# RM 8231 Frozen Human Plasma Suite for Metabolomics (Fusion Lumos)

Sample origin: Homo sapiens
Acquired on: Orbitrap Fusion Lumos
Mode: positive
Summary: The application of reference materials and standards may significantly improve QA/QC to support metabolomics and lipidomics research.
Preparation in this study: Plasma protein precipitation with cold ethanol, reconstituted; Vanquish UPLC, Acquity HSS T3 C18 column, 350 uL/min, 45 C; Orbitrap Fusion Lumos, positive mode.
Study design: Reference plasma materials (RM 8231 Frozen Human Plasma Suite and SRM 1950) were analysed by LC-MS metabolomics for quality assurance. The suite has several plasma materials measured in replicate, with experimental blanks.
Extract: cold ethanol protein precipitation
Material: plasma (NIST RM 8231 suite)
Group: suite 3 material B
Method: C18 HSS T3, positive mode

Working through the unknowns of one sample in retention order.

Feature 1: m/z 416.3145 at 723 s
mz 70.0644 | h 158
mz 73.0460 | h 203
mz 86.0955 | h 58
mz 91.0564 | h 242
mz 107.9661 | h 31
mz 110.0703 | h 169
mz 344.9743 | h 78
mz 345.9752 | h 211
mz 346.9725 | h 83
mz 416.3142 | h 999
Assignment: Low-mass fragments fit 110.0703 C5H8N3+, 86.0955 C5H12N+, 70.0644 C4H8N+. Possible markers: 110.0703 (histidine immonium), 86.0955 (leucine or isoleucine immonium), 70.0644 (proline immonium).

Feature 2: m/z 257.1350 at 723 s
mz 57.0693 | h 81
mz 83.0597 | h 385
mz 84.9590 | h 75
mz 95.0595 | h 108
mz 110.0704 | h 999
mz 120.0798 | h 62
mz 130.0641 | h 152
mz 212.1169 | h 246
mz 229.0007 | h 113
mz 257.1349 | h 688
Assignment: Low-mass fragments fit 130.0641 C9H8N+, 120.0798 C8H10N+, 110.0704 C5H8N3+, 95.0595 C5H7N2+, 83.0597 C4H7N2+, 57.0693 C4H9+. Possible markers: 130.0641 (indole methylene), 110.0704 (histidine immonium).

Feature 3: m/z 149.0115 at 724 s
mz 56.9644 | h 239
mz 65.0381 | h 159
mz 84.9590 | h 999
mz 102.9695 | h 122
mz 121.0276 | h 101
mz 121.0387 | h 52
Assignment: Reads as calcium adduct ion (CaC3H9O4+). This scan alone may not settle the call. (p = 0.94)
